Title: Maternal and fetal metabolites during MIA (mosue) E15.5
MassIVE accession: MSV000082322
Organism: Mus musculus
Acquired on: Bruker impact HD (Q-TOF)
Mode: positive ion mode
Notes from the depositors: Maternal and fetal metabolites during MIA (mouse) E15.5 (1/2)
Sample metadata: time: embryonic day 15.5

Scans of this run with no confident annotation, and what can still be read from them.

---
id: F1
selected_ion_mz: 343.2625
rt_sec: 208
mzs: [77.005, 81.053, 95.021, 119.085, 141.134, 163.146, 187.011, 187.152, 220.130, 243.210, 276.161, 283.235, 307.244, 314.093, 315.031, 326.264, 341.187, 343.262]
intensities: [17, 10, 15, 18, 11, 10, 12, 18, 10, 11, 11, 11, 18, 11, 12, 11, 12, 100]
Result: Best ion formula, uncertain: C23H35O2+. Much of the strong signal is not assigned to this ion.

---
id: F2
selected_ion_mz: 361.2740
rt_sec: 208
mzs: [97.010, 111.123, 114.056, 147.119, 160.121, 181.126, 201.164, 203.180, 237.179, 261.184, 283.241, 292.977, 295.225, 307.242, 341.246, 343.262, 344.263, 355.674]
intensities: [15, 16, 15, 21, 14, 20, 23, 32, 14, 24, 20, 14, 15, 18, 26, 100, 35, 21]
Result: Composition C23H37O3+; not identified further. Much of the strong signal is not assigned to this ion.

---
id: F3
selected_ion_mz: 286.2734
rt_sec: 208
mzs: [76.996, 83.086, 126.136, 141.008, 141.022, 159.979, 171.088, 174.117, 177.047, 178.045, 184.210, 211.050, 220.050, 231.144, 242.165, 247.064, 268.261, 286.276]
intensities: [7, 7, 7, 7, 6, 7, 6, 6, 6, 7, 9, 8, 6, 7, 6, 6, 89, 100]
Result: Neutral losses: H2O to 268.261. Candidate ion formulas, none certain: C17H36NO2+ 0.55. If right, neutral C17H35NO2, [M+H]+. If C17H36NO2+: assigned ions: 268.261 C17H34NO+, 83.086 C6H11+.

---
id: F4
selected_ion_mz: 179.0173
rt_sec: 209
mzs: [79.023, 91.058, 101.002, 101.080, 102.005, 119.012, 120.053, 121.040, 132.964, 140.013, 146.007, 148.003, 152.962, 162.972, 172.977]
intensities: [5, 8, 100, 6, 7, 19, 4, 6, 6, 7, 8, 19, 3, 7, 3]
ann: [null, null, "C2H6NaOS+ (C2H6OS lost)", null, null, null, null, null, null, null, null, null, null, null, null]
Result: Best ion formula, uncertain: C4H12NaO2S2+. This spectrum alone may not be enough to confirm it.

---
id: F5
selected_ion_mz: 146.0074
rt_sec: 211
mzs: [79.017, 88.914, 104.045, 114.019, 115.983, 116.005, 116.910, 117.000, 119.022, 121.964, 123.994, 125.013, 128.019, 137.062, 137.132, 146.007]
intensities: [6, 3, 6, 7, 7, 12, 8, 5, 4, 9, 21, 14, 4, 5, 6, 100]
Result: By mass alone: 114.019 C4H4NO3+, 79.017 C5H3O+.

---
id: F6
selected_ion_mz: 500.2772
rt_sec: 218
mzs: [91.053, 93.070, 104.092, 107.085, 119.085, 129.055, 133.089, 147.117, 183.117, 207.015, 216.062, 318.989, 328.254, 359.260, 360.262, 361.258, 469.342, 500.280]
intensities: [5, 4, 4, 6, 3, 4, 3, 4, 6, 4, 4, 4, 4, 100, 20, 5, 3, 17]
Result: Composition C25H43NO7P+; not identified further.

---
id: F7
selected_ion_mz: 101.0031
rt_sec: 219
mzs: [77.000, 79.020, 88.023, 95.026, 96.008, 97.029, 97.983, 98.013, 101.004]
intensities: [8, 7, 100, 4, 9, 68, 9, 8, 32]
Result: Not annotated.

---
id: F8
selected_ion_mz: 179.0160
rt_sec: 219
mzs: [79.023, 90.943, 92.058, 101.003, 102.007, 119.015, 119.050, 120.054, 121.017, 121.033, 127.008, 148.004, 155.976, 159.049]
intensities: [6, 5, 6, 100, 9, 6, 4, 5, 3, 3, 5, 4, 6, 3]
ann: [null, null, null, "C2H6NaOS+ (C2H6OS lost)", null, null, null, null, null, null, null, null, null, null]
Result: Best ion formula, uncertain: C4H12NaO2S2+. This spectrum alone may not be enough to confirm it.

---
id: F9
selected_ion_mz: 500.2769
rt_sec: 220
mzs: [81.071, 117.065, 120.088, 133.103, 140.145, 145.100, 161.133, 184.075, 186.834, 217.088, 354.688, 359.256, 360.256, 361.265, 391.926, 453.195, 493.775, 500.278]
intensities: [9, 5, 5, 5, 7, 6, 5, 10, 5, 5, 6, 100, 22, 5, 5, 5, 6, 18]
ann: [null, null, null, null, null, "C11H13+", null, "C12H10NO+", null, null, null, "C23H35O3+", null, null, null, null, null, "precursor"]
Result: Best ion formula, uncertain: C25H43NO7P+. Likely class: Glycerophospholipids.

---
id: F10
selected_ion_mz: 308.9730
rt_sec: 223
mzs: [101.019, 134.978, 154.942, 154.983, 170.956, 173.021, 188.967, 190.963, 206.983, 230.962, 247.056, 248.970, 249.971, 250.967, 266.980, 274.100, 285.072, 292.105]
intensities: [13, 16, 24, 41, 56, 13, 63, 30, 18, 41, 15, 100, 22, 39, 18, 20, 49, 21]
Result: No annotation.

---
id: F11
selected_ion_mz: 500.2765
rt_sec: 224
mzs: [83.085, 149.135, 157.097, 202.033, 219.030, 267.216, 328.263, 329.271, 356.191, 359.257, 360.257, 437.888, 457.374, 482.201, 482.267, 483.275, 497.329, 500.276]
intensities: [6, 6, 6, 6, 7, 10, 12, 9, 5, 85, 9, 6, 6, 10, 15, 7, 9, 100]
ann: ["C6H11+", null, null, null, null, null, "C22H34NO+", "C22H35NO+•", null, "C23H35O3+", null, null, null, null, "C25H41NO6P+ (H2O lost)", null, null, "precursor"]
Result: Best ion formula, uncertain: C25H43NO7P+. Likely class: Glycerophospholipids.

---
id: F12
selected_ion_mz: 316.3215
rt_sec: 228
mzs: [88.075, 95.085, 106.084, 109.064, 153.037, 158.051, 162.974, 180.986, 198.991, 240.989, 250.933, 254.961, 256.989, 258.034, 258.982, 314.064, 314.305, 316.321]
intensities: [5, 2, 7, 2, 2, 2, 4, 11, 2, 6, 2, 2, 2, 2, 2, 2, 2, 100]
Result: Best ion formula, uncertain: C19H42NO2+. This scan alone may not settle the call.

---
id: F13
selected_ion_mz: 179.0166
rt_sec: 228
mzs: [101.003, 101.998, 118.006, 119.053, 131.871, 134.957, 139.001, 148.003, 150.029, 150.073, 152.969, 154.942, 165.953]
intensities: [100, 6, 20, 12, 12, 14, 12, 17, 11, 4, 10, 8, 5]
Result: Best ion formula, uncertain: C4H12NaO2S2+. This spectrum alone may not be enough to confirm it.

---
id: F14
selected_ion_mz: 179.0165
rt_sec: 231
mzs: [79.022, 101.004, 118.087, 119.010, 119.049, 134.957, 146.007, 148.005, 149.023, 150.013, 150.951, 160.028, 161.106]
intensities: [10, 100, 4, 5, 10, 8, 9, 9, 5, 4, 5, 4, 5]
ann: [null, "C2H6NaOS+ (C2H6OS lost)", null, null, null, null, null, null, null, null, null, null, null]
Result: Best ion formula, uncertain: C4H12NaO2S2+. This spectrum alone may not be enough to confirm it.

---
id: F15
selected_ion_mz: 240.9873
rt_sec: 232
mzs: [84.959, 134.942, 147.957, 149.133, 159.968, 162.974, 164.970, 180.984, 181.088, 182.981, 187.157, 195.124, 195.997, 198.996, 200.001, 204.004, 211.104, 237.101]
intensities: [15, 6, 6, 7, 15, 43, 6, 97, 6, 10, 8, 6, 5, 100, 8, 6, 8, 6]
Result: Reads as inorganic or metal-containing ion.

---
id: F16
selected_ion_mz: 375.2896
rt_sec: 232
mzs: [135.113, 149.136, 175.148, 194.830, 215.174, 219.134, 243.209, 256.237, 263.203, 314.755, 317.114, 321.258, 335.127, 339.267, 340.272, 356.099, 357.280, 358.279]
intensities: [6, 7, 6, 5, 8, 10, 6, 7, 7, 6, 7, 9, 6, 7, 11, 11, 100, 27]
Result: Composition C24H39O3+; not identified further.

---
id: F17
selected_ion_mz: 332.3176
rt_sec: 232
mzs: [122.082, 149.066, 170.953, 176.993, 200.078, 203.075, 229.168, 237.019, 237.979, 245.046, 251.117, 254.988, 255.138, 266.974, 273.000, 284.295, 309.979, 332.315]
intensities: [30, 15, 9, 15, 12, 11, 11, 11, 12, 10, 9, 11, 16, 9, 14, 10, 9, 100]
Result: Best ion formula, uncertain: C19H42NO3+. This scan alone may not settle the call.

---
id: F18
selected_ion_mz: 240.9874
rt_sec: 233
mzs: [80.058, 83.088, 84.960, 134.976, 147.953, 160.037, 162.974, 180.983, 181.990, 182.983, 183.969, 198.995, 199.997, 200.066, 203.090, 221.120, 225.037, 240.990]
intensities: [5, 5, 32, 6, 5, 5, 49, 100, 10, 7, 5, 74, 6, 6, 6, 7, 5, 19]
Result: Reads as inorganic or metal-containing ion.

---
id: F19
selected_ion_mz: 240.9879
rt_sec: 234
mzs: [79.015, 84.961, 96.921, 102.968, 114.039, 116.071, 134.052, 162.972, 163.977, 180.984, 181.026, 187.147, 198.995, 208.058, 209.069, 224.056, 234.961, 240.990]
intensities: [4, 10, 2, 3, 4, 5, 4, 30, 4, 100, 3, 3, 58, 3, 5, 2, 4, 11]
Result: Reads as inorganic or metal-containing ion.

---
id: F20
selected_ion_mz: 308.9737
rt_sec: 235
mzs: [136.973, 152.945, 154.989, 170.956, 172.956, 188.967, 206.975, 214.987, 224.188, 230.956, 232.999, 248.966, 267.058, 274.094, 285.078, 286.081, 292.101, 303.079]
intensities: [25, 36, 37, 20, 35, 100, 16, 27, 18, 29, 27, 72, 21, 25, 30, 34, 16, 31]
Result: Unassigned.

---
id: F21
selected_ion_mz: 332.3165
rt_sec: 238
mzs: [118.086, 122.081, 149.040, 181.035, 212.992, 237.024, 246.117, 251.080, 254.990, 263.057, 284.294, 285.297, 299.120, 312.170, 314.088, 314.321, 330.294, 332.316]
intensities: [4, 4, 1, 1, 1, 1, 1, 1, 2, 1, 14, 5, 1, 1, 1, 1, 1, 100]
ann: ["C5H12NO2+", "C4H12NO3+", null, null, null, null, null, null, null, null, "C18H38NO+ (CH4O2 lost)", null, null, null, null, null, null, "precursor"]
Result: Best ion formula, uncertain: C19H42NO3+. This scan alone may not settle the call.

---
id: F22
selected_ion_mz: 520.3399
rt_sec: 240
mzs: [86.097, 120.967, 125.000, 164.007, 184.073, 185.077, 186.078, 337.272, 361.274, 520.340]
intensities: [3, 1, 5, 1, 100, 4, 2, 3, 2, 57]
ann: [null, null, "C2H6O4P+", null, "C5H15NO4P+", null, null, null, null, "precursor"]
Result: Probably LPC 18:2, C26H50NO7P, as [M+H]+.

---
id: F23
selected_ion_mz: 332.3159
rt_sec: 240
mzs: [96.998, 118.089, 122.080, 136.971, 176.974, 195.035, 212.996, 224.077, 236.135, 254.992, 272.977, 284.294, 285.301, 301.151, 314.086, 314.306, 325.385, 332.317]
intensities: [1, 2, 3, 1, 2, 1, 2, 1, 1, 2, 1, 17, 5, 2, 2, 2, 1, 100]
ann: [null, null, "C4H12NO3+", null, null, null, null, null, null, null, null, "C18H38NO+ (CH4O2 lost)", null, null, null, "C19H40NO2+ (H2O lost)", null, "precursor"]
Result: Best ion formula, uncertain: C19H42NO3+.

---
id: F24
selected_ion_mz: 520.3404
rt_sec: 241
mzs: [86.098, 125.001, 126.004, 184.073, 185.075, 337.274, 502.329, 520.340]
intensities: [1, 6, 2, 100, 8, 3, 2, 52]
ann: [null, null, null, "C5H15NO4P+", null, null, null, "precursor"]
Result: Probably LPC 18:2, C26H50NO7P, as [M+H]+.

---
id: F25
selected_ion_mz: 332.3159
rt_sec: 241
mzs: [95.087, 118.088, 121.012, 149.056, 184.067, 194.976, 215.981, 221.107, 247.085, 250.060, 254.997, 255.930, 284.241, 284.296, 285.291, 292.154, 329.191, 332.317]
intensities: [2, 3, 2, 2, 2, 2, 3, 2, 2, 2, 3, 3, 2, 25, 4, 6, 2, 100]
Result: Not annotated.
